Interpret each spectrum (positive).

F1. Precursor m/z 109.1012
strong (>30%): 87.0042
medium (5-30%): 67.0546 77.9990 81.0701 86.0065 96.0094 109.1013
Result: The ion is C8H13+. A better scan would help confirm this. Some main peaks are unassigned, so the spectrum may be mixed. RT 170 s.

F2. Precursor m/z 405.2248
strong (>30%): 405.2267 [C21H34NaO6+ (precursor)]
medium (5-30%): 60.0813 85.0286 [C4H5O2+] 93.0703 [C7H9+] 109.1012 [C8H13+] 149.1329 [C11H17+]
weak (<5%): 59.0609 67.0546 [C5H7+] 69.0701 [C5H9+] 79.0543 [C6H7+] 81.0702 [C6H9+] 95.0857 [C7H11+] 99.0810 [C6H11O+] 105.0703 [C8H9+] 107.0491 [C7H7O+] 107.0855 [C8H11+] 109.0647 [C7H9O+] 110.1047 111.0807 [C7H11O+] 113.0604 [C6H9O2+] 115.0312 117.0702 [C9H9+] 119.0861 [C9H11+] 121.1016 [C9H13+] 145.1021 [C11H13+] 173.0960 [C12H13O+] 173.1326 [C13H17+] 387.2165 [C21H32NaO5+ (loss of H2O)]
Result: Tentative composition C21H34NaO6+. This ion alone may not settle the call. RT 172 s.

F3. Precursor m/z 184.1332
strong (>30%): 69.0338 [C4H5O+] 184.1334 [C10H18NO2+ (precursor)]
medium (5-30%): 83.0493 [C5H7O+] 84.9598 85.0285 [C4H5O2+ (loss of C6H13N)] 99.0441 [C5H7O2+ (loss of C5H11N)] 111.0441 [C6H7O2+ (loss of C4H11N)] 113.9638 114.0550
weak (<5%): 55.0547 [C4H7+] 57.0340 [C3H5O+] 61.0288 [C2H5O2+] 70.0371 71.0494 [C4H7O+] 72.0810 81.0336 [C5H5O+] 82.0291 87.0441 [C4H7O2+ (loss of C6H11N)] 102.9705 103.0390 114.9651 116.9720 117.9799 129.0547 131.9747 143.9968 147.0647 162.0081
Result: The ion is C10H18NO2+. A better scan would help confirm this. RT 172 s.

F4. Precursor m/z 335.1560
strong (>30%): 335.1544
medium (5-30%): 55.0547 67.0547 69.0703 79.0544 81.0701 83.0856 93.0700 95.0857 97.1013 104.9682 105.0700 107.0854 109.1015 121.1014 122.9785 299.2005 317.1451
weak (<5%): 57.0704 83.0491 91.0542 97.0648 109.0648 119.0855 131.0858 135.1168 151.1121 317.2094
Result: Neutral losses: H2O to 317.1451. Candidate ion formulas, none certain: C21H20FN2O+ (84% of fragment height); C12H23N4O7+ (84% of fragment height). The first would be C21H19FN2O as [M+H]+. Under C21H20FN2O+: assigned ions: 317.1451 C21H18FN2+, 151.1121 C10H15O+, 135.1168 C10H15+, 119.0855 C9H11+, 109.1015 C8H13+, 109.0648 C7H9O+, 107.0854 C8H11+, 105.0700 C8H9+, 97.1013 C7H13+, 97.0648 C6H9O+, 95.0857 C7H11+, 93.0700 C7H9+, 91.0542 C7H7+, 83.0856 C6H11+, 83.0491 C5H7O+, 81.0701 C6H9+, 79.0544 C6H7+, 69.0703 C5H9+, 67.0547 C5H7+, 57.0704 C4H9+, 55.0547 C4H7+. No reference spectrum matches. RT 174 s.

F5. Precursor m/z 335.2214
strong (>30%): 55.0547 [C4H7+] 67.0546 [C5H7+] 69.0702 [C5H9+] 79.0544 [C6H7+] 81.0701 [C6H9+] 83.0857 [C6H11+] 91.0544 [C7H7+] 93.0699 [C7H9+] 95.0856 [C7H11+] 97.0650 [C6H9O+] 97.1012 [C7H13+] 104.9681 105.0700 [C8H9+] 107.0854 [C8H11+] 109.0648 [C7H9O+] 109.1012 [C8H13+] 119.0858 [C9H11+] 121.1012 [C9H13+] 122.9786 131.0855 [C10H11+] 133.1013 [C10H13+] 143.0860 [C11H11+] 145.1014 [C11H13+] 157.1014 [C12H13+] 299.1995 [C20H27O2+ (loss of 2 H2O)] 317.1455 317.2083 335.2198 [C20H31O4+ (precursor)]
Result: The ion is C20H31O4+. RT 175 s.

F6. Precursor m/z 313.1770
strong (>30%): 255.1356 [C15H20NaO2+ (loss of C3H6O)] 313.1772 [C18H26NaO3+ (precursor)]
medium (5-30%): 85.0286 [C4H5O2+] 95.0493 [C6H7O+] 252.1483 [C16H21NaO+•] 270.1593 [C16H23NaO2+•] 295.1677 [C18H24NaO2+ (loss of H2O)]
weak (<5%): 57.0340 67.0548 [C5H7+] 81.0702 [C6H9+] 91.0545 93.0702 95.0856 105.0702 [C8H9+] 109.0649 [C7H9O+] 119.0859 [C9H11+] 131.0856 [C10H11+] 155.0856 159.0814 253.1561 [C16H22NaO+ (loss of C2H4O2)] 256.1390 271.1642
Result: Tentative composition C18H26NaO3+. RT 177 s.

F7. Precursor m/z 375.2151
strong (>30%): 375.2154 [C22H31O5+ (precursor)]
medium (5-30%): 67.0547 [C5H7+] 79.0545 [C6H7+] 81.0701 [C6H9+] 83.0858 [C6H11+] 85.0286 [C4H5O2+] 91.0543 [C7H7+] 93.0702 [C7H9+] 95.0494 [C6H7O+] 95.0856 [C7H11+] 97.0651 [C6H9O+] 105.0701 [C8H9+] 107.0490 [C7H7O+] 107.0855 [C8H11+] 109.0650 [C7H9O+] 131.0856 [C10H11+] 133.1011 [C10H13+] 135.0806 [C9H11O+] 147.0807 [C10H11O+] 149.0963 [C10H13O+] 357.2039
weak (<5%): 57.0341 [C3H5O+] 109.1014 [C8H13+] 117.0698 [C9H9+] 119.0859 [C9H11+] 143.0860 [C11H11+] 147.1173 [C11H15+] 161.0959 [C11H13O+]
Result: C22H31O5+; most likely C22H30O5 as [M+H]+. No structure assigned. RT 177 s.

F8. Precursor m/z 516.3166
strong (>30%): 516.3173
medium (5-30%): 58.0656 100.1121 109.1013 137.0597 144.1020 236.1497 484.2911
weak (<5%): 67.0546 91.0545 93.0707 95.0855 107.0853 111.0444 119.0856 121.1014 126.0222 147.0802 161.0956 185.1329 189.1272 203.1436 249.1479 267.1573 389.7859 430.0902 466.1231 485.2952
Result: Neutral losses: CH4O to 484.2911. Fragments with one fitting formula: 111.0444 C6H7O2+, 109.1013 C8H13+, 100.1121 C6H14N+, 67.0546 C5H7+, 58.0656 C3H8N+. Formula: undetermined. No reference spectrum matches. RT 179 s.

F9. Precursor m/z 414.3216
strong (>30%): 130.1228 [C7H16NO+] 228.1960 [C13H26NO2+] 254.2114 [C15H28NO2+] 272.2219 [C15H30NO3+] 396.3113 [C23H42NO4+ (loss of H2O)] 414.3223 [C23H44NO5+ (precursor)]
medium (5-30%): 81.0700 [C6H9+] 88.1122 [C5H14N+] 273.2254 397.3164
weak (<5%): 60.0448 [C2H6NO+] 69.0702 71.0857 [C5H11+] 83.0857 86.0965 [C5H12N+] 93.0700 95.0857 107.0491 107.0856 109.0650 119.0857 131.0854 184.1335 [C10H18NO2+] 198.1492 [C11H20NO2+] 229.1997 291.1962 378.3004 [C23H40NO3+ (loss of 2 H2O)]
Result: Tentative composition C23H44NO5+. A better scan would help confirm this. RT 180 s.

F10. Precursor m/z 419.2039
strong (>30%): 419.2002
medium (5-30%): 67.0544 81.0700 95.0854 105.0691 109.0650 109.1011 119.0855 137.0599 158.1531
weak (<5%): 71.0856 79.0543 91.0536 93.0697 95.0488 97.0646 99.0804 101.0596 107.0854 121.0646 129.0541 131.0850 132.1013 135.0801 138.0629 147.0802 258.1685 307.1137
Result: Fragments with one fitting formula: 131.0850 C10H11+, 119.0855 C9H11+, 109.1011 C8H13+, 109.0650 C7H9O+, 107.0854 C8H11+, 105.0691 C8H9+, 95.0854 C7H11+, 93.0697 C7H9+, 91.0536 C7H7+, 81.0700 C6H9+, 79.0543 C6H7+, 71.0856 C5H11+, 67.0544 C5H7+. Formula: undetermined. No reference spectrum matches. RT 183 s.

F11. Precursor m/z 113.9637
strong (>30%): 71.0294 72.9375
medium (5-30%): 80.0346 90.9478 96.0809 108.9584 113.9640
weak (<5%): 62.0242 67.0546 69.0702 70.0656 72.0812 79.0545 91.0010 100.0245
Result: Probably not a sample metabolite as such: iron adduct ion, FeC2H4NO+. A better scan would help confirm this. RT 183 s.

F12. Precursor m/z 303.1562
strong (>30%): 135.0804 [C9H11O+] 167.1067 [C10H15O2+] 303.1568 [C16H24NaO4+ (precursor)]
medium (5-30%): 69.0704 [C5H9+] 79.0545 [C6H7+] 81.0702 [C6H9+] 93.0701 [C7H9+] 95.0493 [C6H7O+] 95.0855 [C7H11+] 105.0700 [C8H9+] 107.0857 [C8H11+] 109.0647 [C7H9O+] 119.0859 [C9H11+] 121.1013 [C9H13+] 123.0807 [C8H11O+] 145.1015 [C11H13+] 147.0807 [C10H11O+] 149.0961 [C10H13O+] 161.0965 [C11H13O+] 163.0755 [C10H11O2+] 205.1224 [C13H17O2+ (loss of C3H7NaO2)] 285.1469 [C16H22NaO3+ (loss of H2O)] 285.1853
weak (<5%): 117.0699 [C9H9+] 128.1073 171.1171 [C13H15+] 191.1066 [C12H15O2+] 229.1223 [C15H17O2+ (loss of CH7NaO2)]
Result: Tentative composition C16H24NaO4+. RT 184 s.

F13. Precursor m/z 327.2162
strong (>30%): 81.0700 [C6H9+] 97.1013 [C7H13+] 123.0805 [C8H11O+] 125.0962 [C8H13O+] 189.1121 [C9H17O4+] 273.1846 [C18H25O2+ (loss of 3 H2O)] 291.1950 [C18H27O3+ (loss of 2 H2O)]
medium (5-30%): 55.0547 [C4H7+] 67.0546 [C5H7+] 83.0857 [C6H11+] 89.0598 93.0700 [C7H9+] 95.0492 [C6H7O+] 95.0855 [C7H11+] 105.0699 [C8H9+] 107.0858 [C8H11+] 109.1012 [C8H13+] 113.0596 [C6H9O2+] 119.0856 [C9H11+] 121.1012 [C9H13+] 123.1167 [C9H15+] 133.1011 [C10H13+] 163.1117 [C11H15O+] 165.0910 [C10H13O2+] 187.1331 [C10H19O3+] 193.1230 [C12H17O2+] 211.1327 [C12H19O3+] 309.2063 [C18H29O4+ (loss of H2O)]
Result: C18H31O5+; most likely C18H30O5 as [M+H]+. No structure assigned. RT 185 s.

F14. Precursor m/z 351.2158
strong (>30%): 81.0700 [C6H9+] 93.0700 [C7H9+] 95.0856 [C7H11+] 107.0856 [C8H11+] 121.1013 [C9H13+] 126.0220 351.2144 [C20H31O5+ (precursor)]
medium (5-30%): 55.0547 [C4H7+] 57.0703 [C4H9+] 67.0545 [C5H7+] 69.0702 [C5H9+] 71.0858 [C5H11+] 79.0544 [C6H7+] 83.0493 [C5H7O+] 83.0857 [C6H11+] 85.1012 [C6H13+] 91.0543 [C7H7+] 97.1012 [C7H13+] 105.0700 [C8H9+] 109.0650 [C7H9O+] 109.1013 [C8H13+] 119.0858 [C9H11+] 135.1169 [C10H15+] 149.1325 [C11H17+] 163.1482 [C12H19+] 177.1639 [C13H21+] 233.2261 [C17H29+] 334.2049
Result: The ion is C20H31O5+. RT 186 s.

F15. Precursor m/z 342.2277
strong (>30%): 67.0545 [C5H7+] 69.0702 [C5H9+] 71.0494 [C4H7O+] 79.0545 [C6H7+] 81.0701 [C6H9+] 91.0543 [C7H7+] 93.0700 [C7H9+] 95.0494 [C6H7O+] 95.0857 [C7H11+] 97.0650 [C6H9O+] 105.0700 [C8H9+] 107.0494 [C7H7O+] 107.0856 [C8H11+] 109.0649 [C7H9O+] 115.0755 [C6H11O2+] 117.0698 [C9H9+] 119.0857 [C9H11+] 121.0648 [C8H9O+] 121.1013 [C9H13+] 123.0807 [C8H11O+] 129.0701 [C10H9+] 131.0856 [C10H11+] 133.1013 [C10H13+] 135.0804 [C9H11O+] 145.1012 [C11H13+] 147.0807 [C10H11O+] 157.1015 [C12H13+] 161.0965 [C11H13O+]
Result: C18H32NO5+; most likely C18H28O5 as [M+NH4]+. No structure assigned. RT 189 s.

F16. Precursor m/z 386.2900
strong (>30%): 229.1083 [C11H17O5+] 230.1158 231.1232 [C11H19O5+]
medium (5-30%): 67.0547 [C5H7+] 69.0704 [C5H9+] 71.0858 [C5H11+] 79.0544 [C6H7+] 81.0701 [C6H9+] 83.0857 [C6H11+] 91.0544 [C7H7+] 93.0701 [C7H9+] 95.0492 [C6H7O+] 95.0856 [C7H11+] 97.0649 [C6H9O+] 105.0701 [C8H9+] 107.0492 [C7H7O+] 107.0857 [C8H11+] 109.0650 [C7H9O+] 109.1013 [C8H13+] 117.0702 [C9H9+] 119.0857 [C9H11+] 121.1012 [C9H13+] 131.0857 [C10H11+] 133.1011 [C10H13+] 145.1012 [C11H13+] 147.0805 [C10H11O+] 149.0964 [C10H13O+] 151.1121 [C10H15O+]
Result: Tentative composition C21H40NO5+. RT 190 s.
Chance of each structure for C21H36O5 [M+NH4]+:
- Carboprost, CCCCCC(C)(O)C=CC1C(O)CC(O)C1CC=CCCCC(=O)O (0.26)
- CCCCCC(O)C=CC1C(O)CC(O)C1CC=CCCCC(=O)OC (0.03)
- none of these (0.71)

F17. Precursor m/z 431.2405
strong (>30%): 431.2416 [C23H36NaO6+ (precursor)]
medium (5-30%): 93.0700 [C7H9+] 105.0702 [C8H9+] 107.0856 [C8H11+] 117.0701 [C9H9+] 119.0856 [C9H11+] 135.0804 [C9H11O+] 149.0958 [C10H13O+] 270.2061 348.2552 349.2579 412.2146 413.2224
weak (<5%): 67.0548 [C5H7+] 69.0702 [C5H9+] 79.0548 [C6H7+] 81.0335 [C5H5O+] 81.0704 [C6H9+] 85.0286 [C4H5O2+] 91.0543 [C7H7+] 95.0493 [C6H7O+] 107.0493 [C7H7O+] 109.0645 [C7H9O+] 109.1014 [C8H13+] 131.0857 [C10H11+] 137.0600 [C8H9O2+] 147.0805 [C10H11O+] 175.1114 [C12H15O+]
Result: Tentative composition C23H36NaO6+. A better scan would help confirm this. RT 193 s.

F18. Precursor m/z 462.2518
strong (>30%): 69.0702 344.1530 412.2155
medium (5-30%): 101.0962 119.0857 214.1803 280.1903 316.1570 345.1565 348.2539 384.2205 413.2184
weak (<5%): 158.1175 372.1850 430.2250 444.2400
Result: Fragments with one fitting formula: 119.0857 C9H11+, 69.0702 C5H9+. Formula: undetermined. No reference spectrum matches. RT 193 s.

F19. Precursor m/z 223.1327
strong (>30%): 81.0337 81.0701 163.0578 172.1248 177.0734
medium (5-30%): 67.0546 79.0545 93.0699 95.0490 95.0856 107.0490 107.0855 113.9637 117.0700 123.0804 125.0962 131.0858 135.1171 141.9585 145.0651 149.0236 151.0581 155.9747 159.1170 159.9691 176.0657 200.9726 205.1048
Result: The ion is C13H19O3+. RT 193 s.

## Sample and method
Source given for the study: environmental samples
MS platform: Q Exactive
Preparation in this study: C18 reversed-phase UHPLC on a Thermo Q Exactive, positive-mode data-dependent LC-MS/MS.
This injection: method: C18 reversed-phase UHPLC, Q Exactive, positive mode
Dataset: EMP 500 Metabolomics
Repository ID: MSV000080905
